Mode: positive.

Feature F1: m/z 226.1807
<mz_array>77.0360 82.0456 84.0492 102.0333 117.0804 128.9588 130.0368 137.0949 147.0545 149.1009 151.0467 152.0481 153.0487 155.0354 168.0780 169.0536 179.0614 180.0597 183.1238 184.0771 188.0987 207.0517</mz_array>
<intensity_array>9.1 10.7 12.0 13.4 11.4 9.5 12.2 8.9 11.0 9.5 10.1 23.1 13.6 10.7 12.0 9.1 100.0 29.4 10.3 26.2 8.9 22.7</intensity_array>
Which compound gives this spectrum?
No confident formula. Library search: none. Eluted at 5.0 min.

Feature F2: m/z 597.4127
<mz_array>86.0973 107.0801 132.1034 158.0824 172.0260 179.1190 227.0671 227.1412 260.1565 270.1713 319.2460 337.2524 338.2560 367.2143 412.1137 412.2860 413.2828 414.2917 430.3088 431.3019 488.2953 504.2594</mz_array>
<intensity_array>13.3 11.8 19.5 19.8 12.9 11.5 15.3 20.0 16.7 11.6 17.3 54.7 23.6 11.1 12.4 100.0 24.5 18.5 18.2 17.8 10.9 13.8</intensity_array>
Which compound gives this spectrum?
By mass alone: 107.0801 C3H11N2O2+, 86.0973 C5H12N+. No confident formula. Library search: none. Eluted at 5.1 min.

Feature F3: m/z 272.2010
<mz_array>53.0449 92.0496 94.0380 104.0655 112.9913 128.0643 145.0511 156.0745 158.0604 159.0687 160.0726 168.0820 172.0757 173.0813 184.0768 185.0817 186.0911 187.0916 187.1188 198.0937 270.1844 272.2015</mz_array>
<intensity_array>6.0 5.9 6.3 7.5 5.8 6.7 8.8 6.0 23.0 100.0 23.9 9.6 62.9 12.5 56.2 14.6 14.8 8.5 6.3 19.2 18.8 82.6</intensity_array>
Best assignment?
By mass alone: 92.0496 C6H6N+. No confident formula. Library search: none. Eluted at 5.6 min.

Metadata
Sample origin: Pseudomonas aeruginosa
Acquired on: maXis
Sample metadata: treatment: no bicarbonate (control); strain: PACF09
Project: Bicarbonate and Pseudomonas 3D
Tags: 3D Microbial culture
